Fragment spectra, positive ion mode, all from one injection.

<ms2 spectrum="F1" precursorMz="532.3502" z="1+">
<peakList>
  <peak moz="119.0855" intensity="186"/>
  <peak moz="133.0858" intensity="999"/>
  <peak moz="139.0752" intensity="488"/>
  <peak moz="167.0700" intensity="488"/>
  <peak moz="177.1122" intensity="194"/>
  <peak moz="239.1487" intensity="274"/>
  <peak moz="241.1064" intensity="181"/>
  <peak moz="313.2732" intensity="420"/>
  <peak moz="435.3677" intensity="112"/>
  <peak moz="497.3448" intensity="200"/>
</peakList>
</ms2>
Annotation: Fragments with one fitting formula: 133.0858 C6H13O3+, 119.0855 C9H11+. Possible markers: 133.0858 (polyethylene glycol unit). Elutes at 404 s.

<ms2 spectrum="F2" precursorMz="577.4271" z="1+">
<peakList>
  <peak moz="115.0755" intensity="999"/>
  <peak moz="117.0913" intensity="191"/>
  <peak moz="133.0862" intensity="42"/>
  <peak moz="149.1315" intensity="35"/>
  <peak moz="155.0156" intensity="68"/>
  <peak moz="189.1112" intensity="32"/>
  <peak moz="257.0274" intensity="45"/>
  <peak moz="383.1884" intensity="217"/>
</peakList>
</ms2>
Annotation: Fragments with one fitting formula: 117.0913 C6H13O2+, 115.0755 C6H11O2+. Elutes at 402 s.

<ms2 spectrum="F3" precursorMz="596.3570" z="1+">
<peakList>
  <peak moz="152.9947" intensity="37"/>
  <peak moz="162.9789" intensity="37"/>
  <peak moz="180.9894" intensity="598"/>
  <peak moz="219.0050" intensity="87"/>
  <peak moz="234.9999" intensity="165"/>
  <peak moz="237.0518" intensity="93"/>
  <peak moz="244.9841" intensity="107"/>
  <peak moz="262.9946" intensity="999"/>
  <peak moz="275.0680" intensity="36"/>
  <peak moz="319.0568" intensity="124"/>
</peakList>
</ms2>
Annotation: Unassigned. Elutes at 406 s.

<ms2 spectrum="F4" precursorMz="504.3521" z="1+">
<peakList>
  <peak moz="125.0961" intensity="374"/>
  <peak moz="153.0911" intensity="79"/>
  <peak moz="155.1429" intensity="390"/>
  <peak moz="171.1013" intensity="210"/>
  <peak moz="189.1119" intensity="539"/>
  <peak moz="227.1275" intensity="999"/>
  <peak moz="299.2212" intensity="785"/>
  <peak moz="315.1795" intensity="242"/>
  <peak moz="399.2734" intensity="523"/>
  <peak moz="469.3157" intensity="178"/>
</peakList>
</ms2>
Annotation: Fragments with one fitting formula: 171.1013 C9H15O3+, 155.1429 C10H19O+, 153.0911 C9H13O2+, 125.0961 C8H13O+. Elutes at 394 s.

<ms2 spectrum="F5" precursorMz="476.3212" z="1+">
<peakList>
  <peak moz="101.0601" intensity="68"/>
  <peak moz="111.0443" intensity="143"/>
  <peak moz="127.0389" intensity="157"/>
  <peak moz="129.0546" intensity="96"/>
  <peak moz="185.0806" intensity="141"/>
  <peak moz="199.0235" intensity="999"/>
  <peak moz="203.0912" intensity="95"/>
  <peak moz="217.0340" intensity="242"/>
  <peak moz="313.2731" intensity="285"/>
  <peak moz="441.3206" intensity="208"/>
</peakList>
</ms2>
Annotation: Fragments with one fitting formula: 129.0546 C6H9O3+, 127.0389 C6H7O3+, 111.0443 C6H7O2+, 101.0601 C5H9O2+. Elutes at 405 s.

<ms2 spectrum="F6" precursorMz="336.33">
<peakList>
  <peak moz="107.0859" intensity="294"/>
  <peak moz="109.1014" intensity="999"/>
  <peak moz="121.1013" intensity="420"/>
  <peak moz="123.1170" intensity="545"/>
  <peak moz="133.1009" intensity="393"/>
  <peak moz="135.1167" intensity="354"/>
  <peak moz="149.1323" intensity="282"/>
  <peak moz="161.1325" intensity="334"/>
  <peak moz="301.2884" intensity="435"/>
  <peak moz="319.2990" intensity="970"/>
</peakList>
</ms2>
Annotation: Fragments with one fitting formula: 135.1167 C10H15+, 133.1009 C10H13+, 123.1170 C9H15+, 121.1013 C9H13+, 109.1014 C8H13+, 107.0859 C8H11+. Elutes at 403 s.

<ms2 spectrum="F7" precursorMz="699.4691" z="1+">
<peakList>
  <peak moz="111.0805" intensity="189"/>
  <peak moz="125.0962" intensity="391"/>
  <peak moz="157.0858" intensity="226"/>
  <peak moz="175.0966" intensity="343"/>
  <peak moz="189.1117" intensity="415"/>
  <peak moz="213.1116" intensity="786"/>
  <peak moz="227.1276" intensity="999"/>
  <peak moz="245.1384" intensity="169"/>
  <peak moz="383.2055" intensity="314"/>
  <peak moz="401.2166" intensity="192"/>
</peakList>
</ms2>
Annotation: Fragments with one fitting formula: 157.0858 C8H13O3+, 125.0962 C8H13O+, 111.0805 C7H11O+. Elutes at 408 s.

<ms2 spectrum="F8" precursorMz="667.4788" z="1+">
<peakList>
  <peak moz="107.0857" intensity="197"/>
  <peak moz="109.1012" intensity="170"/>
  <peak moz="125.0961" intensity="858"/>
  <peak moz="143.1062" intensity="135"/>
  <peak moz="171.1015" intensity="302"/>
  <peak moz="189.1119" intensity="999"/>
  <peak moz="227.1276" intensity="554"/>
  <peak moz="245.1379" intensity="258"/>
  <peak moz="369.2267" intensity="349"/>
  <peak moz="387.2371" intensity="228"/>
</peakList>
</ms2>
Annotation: Fragments with one fitting formula: 171.1015 C9H15O3+, 125.0961 C8H13O+, 109.1012 C8H13+, 107.0857 C8H11+. Elutes at 394 s.

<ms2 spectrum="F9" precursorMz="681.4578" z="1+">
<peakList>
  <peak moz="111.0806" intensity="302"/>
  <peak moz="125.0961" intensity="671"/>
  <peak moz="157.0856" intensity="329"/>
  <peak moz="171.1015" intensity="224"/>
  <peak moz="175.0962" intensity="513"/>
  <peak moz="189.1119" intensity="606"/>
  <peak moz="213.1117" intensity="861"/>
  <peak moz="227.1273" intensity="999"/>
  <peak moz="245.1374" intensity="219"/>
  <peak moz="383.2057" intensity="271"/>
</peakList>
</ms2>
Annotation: Fragments with one fitting formula: 171.1015 C9H15O3+, 157.0856 C8H13O3+, 125.0961 C8H13O+, 111.0806 C7H11O+. Elutes at 408 s.

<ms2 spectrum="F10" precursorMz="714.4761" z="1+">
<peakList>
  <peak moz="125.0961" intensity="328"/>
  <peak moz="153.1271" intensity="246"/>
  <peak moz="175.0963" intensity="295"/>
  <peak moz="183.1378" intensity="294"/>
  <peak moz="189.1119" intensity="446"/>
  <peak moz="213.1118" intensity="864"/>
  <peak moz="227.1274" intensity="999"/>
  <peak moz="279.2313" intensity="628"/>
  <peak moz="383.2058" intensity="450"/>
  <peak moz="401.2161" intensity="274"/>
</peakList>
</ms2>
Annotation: Fragments with one fitting formula: 153.1271 C10H17O+, 125.0961 C8H13O+. Elutes at 394 s.

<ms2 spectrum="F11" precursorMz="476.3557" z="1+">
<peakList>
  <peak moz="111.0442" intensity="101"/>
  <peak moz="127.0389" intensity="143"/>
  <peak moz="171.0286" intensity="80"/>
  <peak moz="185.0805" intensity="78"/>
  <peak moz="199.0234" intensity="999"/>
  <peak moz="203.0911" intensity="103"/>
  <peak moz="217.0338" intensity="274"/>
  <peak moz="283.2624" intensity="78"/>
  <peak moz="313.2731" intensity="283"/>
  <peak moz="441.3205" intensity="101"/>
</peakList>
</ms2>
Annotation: Fragments with one fitting formula: 127.0389 C6H7O3+, 111.0442 C6H7O2+. Elutes at 404 s.

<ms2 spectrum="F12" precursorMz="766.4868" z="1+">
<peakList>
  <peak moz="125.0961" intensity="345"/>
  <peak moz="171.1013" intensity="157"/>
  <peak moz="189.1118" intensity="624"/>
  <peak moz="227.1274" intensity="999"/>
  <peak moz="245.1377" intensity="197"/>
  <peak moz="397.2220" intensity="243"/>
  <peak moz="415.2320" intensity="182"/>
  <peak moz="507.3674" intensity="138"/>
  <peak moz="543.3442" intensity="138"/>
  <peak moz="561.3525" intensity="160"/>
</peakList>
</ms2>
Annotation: Fragments with one fitting formula: 171.1013 C9H15O3+, 125.0961 C8H13O+. Elutes at 406 s.

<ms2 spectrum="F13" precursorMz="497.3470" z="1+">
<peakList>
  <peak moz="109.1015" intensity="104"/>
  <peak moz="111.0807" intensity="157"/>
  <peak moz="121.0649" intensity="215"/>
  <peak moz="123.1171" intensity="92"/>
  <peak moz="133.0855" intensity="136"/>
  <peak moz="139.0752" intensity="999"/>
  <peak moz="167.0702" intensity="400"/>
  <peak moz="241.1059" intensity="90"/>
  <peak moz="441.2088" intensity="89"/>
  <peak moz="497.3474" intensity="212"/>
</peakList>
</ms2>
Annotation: Fragments with one fitting formula: 123.1171 C9H15+, 121.0649 C8H9O+, 111.0807 C7H11O+, 109.1015 C8H13+. Elutes at 406 s.

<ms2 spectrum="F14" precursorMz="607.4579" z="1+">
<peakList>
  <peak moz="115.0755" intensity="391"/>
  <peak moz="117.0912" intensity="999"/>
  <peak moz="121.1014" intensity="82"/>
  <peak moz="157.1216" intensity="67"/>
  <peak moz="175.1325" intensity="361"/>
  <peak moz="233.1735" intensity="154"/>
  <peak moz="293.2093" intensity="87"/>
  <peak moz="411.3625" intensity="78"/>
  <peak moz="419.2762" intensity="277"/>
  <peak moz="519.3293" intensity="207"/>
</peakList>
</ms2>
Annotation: Fragments with one fitting formula: 121.1014 C9H13+, 117.0912 C6H13O2+, 115.0755 C6H11O2+. Elutes at 403 s.

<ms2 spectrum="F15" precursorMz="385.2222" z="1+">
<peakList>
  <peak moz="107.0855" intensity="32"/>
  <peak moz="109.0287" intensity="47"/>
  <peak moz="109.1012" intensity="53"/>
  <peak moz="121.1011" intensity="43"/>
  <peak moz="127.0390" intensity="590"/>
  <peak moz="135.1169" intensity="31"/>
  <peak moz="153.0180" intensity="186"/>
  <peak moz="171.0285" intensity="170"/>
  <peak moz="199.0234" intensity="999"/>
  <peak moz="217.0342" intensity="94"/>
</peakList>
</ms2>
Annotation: Fragments with one fitting formula: 127.0390 C6H7O3+, 109.1012 C8H13+. Elutes at 406 s.

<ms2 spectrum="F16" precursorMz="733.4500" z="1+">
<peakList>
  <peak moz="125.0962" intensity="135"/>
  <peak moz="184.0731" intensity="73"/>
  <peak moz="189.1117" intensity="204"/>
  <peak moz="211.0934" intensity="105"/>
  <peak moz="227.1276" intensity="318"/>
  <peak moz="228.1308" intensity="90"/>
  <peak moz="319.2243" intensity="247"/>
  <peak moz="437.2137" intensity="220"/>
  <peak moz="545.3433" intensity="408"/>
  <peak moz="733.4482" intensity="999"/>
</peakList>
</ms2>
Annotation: Fragments with one fitting formula: 125.0962 C8H13O+. Elutes at 406 s.

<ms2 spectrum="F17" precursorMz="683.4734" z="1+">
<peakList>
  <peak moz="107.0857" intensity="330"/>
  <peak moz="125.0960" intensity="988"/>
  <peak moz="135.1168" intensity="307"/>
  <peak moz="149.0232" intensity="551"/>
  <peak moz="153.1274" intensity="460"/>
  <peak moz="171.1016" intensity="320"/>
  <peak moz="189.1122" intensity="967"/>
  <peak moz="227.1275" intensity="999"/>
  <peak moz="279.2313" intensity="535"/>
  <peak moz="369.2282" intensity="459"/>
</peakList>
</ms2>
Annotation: Fragments with one fitting formula: 171.1016 C9H15O3+, 153.1274 C10H17O+, 135.1168 C10H15+, 125.0960 C8H13O+, 107.0857 C8H11+. Elutes at 404 s.

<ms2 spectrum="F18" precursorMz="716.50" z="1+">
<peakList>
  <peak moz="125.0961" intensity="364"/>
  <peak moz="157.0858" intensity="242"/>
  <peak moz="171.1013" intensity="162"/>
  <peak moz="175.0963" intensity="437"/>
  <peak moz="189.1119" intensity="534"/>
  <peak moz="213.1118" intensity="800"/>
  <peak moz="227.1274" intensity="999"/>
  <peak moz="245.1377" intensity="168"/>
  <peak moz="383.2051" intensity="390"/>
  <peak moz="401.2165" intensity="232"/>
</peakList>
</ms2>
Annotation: Fragments with one fitting formula: 171.1013 C9H15O3+, 157.0858 C8H13O3+, 125.0961 C8H13O+. Elutes at 408 s.

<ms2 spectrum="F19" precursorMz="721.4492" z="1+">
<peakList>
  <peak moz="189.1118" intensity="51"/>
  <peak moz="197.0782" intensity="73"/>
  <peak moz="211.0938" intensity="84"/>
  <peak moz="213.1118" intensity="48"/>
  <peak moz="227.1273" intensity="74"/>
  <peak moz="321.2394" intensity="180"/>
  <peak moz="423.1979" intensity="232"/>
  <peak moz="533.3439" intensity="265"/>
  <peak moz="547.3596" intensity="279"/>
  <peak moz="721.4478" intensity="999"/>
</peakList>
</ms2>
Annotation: Unassigned. Elutes at 409 s.

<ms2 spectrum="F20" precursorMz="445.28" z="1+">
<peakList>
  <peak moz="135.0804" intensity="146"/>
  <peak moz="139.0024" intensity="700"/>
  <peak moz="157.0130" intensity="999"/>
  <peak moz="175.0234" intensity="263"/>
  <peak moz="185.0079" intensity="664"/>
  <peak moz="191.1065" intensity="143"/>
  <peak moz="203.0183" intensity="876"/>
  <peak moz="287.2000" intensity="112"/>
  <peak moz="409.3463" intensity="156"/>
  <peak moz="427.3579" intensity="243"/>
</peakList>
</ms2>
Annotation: Fragments with one fitting formula: 135.0804 C9H11O+. Elutes at 407 s.

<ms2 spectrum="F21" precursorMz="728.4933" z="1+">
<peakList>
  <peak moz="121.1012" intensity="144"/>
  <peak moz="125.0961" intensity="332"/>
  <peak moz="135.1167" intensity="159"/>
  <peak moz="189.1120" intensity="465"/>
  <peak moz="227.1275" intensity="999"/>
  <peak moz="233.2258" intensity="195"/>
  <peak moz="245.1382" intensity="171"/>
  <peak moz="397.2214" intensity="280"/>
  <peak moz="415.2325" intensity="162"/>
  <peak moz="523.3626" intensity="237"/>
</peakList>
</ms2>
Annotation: Fragments with one fitting formula: 135.1167 C10H15+, 125.0961 C8H13O+, 121.1012 C9H13+. Elutes at 405 s.

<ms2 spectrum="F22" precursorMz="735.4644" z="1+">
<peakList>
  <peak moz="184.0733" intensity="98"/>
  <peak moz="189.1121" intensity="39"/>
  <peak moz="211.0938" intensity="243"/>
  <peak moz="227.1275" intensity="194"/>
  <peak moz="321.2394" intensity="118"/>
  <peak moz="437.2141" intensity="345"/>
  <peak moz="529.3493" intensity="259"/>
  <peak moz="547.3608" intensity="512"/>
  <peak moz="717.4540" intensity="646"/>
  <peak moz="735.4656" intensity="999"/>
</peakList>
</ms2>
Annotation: Unassigned. Elutes at 393 s.

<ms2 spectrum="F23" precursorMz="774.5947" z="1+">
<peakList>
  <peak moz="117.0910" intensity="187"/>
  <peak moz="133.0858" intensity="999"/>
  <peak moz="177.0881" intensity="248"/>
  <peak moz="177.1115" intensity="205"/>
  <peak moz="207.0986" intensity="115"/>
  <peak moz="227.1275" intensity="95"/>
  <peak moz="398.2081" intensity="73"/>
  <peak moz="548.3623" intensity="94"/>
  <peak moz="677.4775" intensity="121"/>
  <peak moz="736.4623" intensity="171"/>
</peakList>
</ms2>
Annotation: Fragments with one fitting formula: 133.0858 C6H13O3+, 117.0910 C6H13O2+. Possible markers: 133.0858 (polyethylene glycol unit). Elutes at 408 s.

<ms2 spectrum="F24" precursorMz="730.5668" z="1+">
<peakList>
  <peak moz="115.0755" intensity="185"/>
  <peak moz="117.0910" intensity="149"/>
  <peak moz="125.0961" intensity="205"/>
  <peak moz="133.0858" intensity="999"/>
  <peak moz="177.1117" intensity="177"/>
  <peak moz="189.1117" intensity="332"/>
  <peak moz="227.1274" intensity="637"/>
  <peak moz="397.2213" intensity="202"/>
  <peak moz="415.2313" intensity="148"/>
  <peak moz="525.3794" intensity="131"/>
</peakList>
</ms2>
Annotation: Fragments with one fitting formula: 133.0858 C6H13O3+, 125.0961 C8H13O+, 117.0910 C6H13O2+, 115.0755 C6H11O2+. Possible markers: 133.0858 (polyethylene glycol unit). Elutes at 409 s.

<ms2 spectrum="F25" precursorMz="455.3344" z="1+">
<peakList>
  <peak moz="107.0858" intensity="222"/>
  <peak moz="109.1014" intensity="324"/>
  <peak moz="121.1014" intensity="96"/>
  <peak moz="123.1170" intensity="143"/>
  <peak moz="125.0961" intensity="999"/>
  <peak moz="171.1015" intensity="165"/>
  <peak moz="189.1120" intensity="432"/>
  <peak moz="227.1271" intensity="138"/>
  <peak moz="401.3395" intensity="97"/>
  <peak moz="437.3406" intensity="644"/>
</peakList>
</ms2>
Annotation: Fragments with one fitting formula: 171.1015 C9H15O3+, 125.0961 C8H13O+, 123.1170 C9H15+, 121.1014 C9H13+, 109.1014 C8H13+, 107.0858 C8H11+. Elutes at 400 s.

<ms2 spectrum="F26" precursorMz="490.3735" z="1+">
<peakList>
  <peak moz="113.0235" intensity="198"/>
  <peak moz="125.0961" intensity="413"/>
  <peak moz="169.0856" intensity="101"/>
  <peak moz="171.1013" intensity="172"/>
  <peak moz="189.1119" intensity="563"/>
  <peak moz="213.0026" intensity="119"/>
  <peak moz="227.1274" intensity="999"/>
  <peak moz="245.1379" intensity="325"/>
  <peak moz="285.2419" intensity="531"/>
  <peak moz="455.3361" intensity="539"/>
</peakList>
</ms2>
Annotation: Fragments with one fitting formula: 171.1013 C9H15O3+, 125.0961 C8H13O+, 113.0235 C5H5O3+. Elutes at 399 s.

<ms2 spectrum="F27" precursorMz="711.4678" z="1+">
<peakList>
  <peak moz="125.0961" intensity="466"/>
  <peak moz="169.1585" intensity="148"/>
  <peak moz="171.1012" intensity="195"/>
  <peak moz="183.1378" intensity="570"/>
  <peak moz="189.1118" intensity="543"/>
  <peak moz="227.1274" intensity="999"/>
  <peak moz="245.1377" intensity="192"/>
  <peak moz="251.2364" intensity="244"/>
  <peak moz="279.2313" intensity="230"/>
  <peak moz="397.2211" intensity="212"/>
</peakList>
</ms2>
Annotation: Fragments with one fitting formula: 169.1585 C11H21O+, 125.0961 C8H13O+. Elutes at 400 s.

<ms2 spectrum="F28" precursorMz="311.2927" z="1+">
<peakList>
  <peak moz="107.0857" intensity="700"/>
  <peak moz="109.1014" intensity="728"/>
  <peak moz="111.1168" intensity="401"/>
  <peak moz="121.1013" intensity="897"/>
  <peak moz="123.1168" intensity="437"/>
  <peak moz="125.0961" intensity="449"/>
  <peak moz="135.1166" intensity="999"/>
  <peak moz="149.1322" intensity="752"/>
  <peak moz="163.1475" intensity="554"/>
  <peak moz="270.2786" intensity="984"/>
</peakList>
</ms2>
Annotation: Fragments with one fitting formula: 125.0961 C8H13O+, 123.1168 C9H15+, 111.1168 C8H15+, 109.1014 C8H13+, 107.0857 C8H11+. Elutes at 408 s.

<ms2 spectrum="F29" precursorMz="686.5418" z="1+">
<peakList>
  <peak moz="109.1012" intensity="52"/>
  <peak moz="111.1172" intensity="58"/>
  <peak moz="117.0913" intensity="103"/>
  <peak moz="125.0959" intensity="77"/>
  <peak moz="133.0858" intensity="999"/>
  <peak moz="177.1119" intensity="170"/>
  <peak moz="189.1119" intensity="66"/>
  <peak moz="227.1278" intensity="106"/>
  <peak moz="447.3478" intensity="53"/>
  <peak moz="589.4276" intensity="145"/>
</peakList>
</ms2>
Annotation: Fragments with one fitting formula: 133.0858 C6H13O3+, 125.0959 C8H13O+, 117.0913 C6H13O2+, 111.1172 C8H15+, 109.1012 C8H13+. Possible markers: 133.0858 (polyethylene glycol unit). Elutes at 409 s.

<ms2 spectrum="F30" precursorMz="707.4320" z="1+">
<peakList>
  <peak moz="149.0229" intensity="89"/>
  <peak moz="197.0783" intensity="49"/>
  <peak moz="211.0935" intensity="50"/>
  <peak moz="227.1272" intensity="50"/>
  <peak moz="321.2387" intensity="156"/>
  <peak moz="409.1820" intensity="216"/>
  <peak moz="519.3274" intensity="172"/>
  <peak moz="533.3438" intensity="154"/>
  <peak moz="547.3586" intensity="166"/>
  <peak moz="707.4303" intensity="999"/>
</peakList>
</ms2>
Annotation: Not annotated. Elutes at 402 s.

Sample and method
The study covers: Homo sapiens, Felis catus
MS platform: qExactive
Extract: 70% methanol swab extract
Method: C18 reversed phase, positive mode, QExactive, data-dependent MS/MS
Study: Fermentation Festival Samples GNPS
Repository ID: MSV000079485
